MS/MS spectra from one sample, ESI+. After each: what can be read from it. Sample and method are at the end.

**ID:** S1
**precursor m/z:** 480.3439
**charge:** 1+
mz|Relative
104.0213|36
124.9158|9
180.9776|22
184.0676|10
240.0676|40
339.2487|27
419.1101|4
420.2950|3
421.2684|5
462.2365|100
Composition C24H51NO6P+; not identified further. A better scan would help confirm this. Some main peaks are unassigned, so the spectrum may be mixed. Retention 8.1 min.

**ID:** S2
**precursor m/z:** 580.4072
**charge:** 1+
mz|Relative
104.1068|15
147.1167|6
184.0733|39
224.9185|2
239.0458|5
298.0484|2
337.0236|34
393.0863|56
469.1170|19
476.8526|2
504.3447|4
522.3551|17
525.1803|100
Best ion formula, uncertain: C28H59N3O7P+. A better scan would help confirm this. Some main peaks are unassigned, so the spectrum may be mixed. Retention 7.8 min.

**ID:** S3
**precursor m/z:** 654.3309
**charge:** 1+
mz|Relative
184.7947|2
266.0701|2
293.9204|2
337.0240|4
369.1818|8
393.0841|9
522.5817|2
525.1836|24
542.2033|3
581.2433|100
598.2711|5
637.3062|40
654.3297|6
Best ion formula, uncertain: C33H54NO8P2+. Retention 7.8 min.
Peak formulas, by exact mass: 369.1818 C19H30O5P+; 581.2433 C29H43O8P2+ (loss of C4H11N); 598.2711 C29H46NO8P2+ (loss of C4H8); 637.3062 C33H51O8P2+ (loss of NH3); 654.3297 precursor
Possible structures for C33H50O8P2 [M+NH4]+ (probability): CC(C)(C)c1ccc(OP2(=O)OCC3(CO2)COP(=O)(Oc2ccc(C(C)(C)C)cc2C(C)(C)C)OC3)c(C(C)(C)C)c1: 33%; none of these: 67%

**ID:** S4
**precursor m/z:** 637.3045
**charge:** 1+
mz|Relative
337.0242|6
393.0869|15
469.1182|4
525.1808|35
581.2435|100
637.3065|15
Best ion formula, uncertain: C33H51O8P2+. Another ion of the same compound would help confirm this. Retention 7.8 min.
Peak formulas, by exact mass: 337.0242 C11H15O8P2+; 393.0869 C15H23O8P2+; 525.1808 C25H35O8P2+; 581.2435 C29H43O8P2+ (loss of C4H8); 637.3065 precursor

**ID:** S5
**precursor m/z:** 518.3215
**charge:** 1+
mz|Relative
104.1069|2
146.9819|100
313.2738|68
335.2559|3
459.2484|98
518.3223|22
A weak lead: LPC 16:0, C24H50NO7P, [M+Na]+. Retention 7.2 min.
Peak formulas, by exact mass: 146.9819 C2H5NaO4P+; 313.2738 C19H37O3+; 459.2484 C21H41NaO7P+ (loss of C3H9N); 518.3223 precursor

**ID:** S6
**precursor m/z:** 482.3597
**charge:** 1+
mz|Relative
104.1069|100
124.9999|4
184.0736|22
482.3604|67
Probably LPC O-16:0, C24H52NO6P, as [M+H]+. Retention 8.2 min.
Peak formulas, by exact mass: 104.1069 C5H14NO+; 124.9999 C2H6O4P+; 184.0736 C5H15NO4P+; 482.3604 precursor

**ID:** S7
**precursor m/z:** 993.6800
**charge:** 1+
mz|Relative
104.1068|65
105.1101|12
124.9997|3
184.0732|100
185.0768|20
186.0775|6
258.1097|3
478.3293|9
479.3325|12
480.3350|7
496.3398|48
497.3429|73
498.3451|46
Best ion formula, uncertain: C48H101N2O14P2+. What was isolated is the M+2 isotope of that ion. Retention 7.5 min.

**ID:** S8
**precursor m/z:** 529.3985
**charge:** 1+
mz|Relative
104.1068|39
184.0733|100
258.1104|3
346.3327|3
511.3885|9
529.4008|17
Fragments with one fitting formula: 104.1068 C5H14NO+. Candidate ion formulas, none certain: C25H58N2O7P+, score 0.16. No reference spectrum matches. Retention 8.1 min.

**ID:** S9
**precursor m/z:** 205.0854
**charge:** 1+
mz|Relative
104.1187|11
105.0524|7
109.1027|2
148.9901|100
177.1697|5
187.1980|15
Best ion formula, uncertain: C12H13O3+. A better scan would help confirm this. Some main peaks are unassigned, so the spectrum may be mixed. Retention 6.9 min.

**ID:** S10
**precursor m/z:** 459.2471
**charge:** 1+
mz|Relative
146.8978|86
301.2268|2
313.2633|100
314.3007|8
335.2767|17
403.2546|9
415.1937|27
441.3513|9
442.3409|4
Best ion formula, uncertain: C21H41NaO7P+. A better scan would help confirm this. Retention 7.6 min.

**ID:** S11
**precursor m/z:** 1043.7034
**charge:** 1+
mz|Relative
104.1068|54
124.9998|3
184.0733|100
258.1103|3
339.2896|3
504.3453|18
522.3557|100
Composition C52H105N2O14P2+; not identified further. Class: Glycerophospholipids. Retention 7.8 min.
Peak formulas, by exact mass: 104.1068 C5H14NO+; 184.0733 C5H15NO4P+

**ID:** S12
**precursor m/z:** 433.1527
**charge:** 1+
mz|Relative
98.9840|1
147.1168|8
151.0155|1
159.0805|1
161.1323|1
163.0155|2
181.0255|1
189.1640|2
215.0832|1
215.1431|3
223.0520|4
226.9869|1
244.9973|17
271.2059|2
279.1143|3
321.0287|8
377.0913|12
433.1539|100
Mass differences fit C4H8 to 377.0913. Fragments with one fitting formula: 161.1323 C12H17+, 147.1168 C11H15+. Candidate ion formulas, none certain: C19H31O7P2+, score 0.37; C24H27NaO4P+, score 0.11. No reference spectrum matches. Retention 7.6 min.

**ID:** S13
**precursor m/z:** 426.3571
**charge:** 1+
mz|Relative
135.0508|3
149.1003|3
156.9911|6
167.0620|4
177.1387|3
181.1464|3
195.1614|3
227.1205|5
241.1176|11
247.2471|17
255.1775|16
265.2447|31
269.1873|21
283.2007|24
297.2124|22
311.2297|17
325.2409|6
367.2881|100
Composition C25H48NO4+; not identified further. A better scan would help confirm this. Some main peaks are unassigned, so the spectrum may be mixed. Retention 7.5 min.

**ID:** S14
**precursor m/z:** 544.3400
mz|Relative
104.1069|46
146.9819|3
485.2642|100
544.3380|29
Probably LPC 20:4, C28H50NO7P, as [M+H]+. Retention 7.7 min.
Peak formulas, by exact mass: 104.1069 C5H14NO+; 485.2642 C25H42O7P+ (loss of C3H9N); 544.3380 precursor

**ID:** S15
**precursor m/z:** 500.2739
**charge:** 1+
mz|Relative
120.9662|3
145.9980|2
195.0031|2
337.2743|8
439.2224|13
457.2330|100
A weak lead: LPE 18:2, C23H44NO7P, [M+Na]+. Retention 7.0 min.
Peak formulas, by exact mass: 337.2743 C21H37O3+; 439.2224 C21H37NaO6P+ (loss of C2H7NO); 457.2330 C21H39NaO7P+ (loss of C2H5N)

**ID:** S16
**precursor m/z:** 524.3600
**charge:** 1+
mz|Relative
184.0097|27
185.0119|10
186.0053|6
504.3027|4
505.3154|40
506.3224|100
Best ion formula, uncertain: C26H53NO7P+. What was isolated is the M+2 isotope of that ion. Retention 7.7 min.

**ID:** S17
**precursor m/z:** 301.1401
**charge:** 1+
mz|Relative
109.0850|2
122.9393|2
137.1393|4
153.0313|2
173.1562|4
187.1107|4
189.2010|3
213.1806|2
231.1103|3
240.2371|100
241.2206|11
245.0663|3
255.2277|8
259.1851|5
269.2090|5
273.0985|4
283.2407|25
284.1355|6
Composition C16H22NaO4+; not identified further. Another ion of the same compound would help confirm this. Some main peaks are unassigned, so the spectrum may be mixed. Retention 7.3 min.

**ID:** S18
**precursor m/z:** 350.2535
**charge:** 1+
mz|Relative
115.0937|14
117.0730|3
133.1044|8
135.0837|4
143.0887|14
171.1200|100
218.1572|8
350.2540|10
Candidate ion formulas, none certain: C18H40NOS2+, score 0.12. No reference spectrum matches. Retention 7.1 min.

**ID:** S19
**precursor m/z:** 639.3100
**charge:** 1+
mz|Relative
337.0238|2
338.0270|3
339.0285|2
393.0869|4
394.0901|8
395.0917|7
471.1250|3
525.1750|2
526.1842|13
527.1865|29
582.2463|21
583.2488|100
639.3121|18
Mass differences fit C4H8 to 583.2488. Candidate ion formulas, none certain: C31H47N2O12+, score 0.09. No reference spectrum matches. Retention 7.8 min.

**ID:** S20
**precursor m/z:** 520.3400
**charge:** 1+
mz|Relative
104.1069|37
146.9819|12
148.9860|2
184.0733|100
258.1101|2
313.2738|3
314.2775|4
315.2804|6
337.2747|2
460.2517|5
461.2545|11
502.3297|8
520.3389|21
A weak lead: LPC 18:2, C26H50NO7P, [M+H]+. Retention 7.3 min.
Peak formulas, by exact mass: 104.1069 C5H14NO+; 184.0733 C5H15NO4P+; 502.3297 C26H49NO6P+ (loss of H2O); 520.3389 precursor

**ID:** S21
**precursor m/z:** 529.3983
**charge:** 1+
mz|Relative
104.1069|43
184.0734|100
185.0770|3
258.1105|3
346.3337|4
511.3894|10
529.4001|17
Mass differences fit H2O to 511.3894. Fragments with one fitting formula: 104.1069 C5H14NO+. Candidate ion formulas, none certain: C25H58N2O7P+, score 0.08. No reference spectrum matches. Retention 7.6 min.

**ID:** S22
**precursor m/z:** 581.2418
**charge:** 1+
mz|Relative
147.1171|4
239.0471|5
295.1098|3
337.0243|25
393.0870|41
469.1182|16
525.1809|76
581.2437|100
Mass differences fit C4H8 to 525.1809. Fragments with one fitting formula: 147.1171 C11H15+. No confident formula. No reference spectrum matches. Retention 7.9 min.

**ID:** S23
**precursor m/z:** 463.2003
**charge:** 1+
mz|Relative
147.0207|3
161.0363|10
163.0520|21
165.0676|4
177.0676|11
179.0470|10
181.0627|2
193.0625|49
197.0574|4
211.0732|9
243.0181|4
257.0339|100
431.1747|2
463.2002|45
Candidate ion formulas, none certain: C21H37O7P2+, score 0.30. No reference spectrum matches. Retention 8.0 min.

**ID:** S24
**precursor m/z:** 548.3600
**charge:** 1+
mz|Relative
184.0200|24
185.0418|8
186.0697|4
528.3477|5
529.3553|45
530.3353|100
Best ion formula, uncertain: C28H53NO7P+. What was isolated is the M+2 isotope of that ion. Retention 7.3 min.

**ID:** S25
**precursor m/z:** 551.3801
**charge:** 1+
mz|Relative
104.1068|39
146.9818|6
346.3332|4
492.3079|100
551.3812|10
Mass differences fit C3H9N to 492.3079. Fragments with one fitting formula: 104.1068 C5H14NO+. No confident formula. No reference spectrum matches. Retention 7.7 min.

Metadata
Source: Homo sapiens
MS platform: LTQ Velos ETD
Material: blood plasma
Clinical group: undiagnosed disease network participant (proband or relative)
Method: LC-MS/MS lipidomics, positive mode
Dataset: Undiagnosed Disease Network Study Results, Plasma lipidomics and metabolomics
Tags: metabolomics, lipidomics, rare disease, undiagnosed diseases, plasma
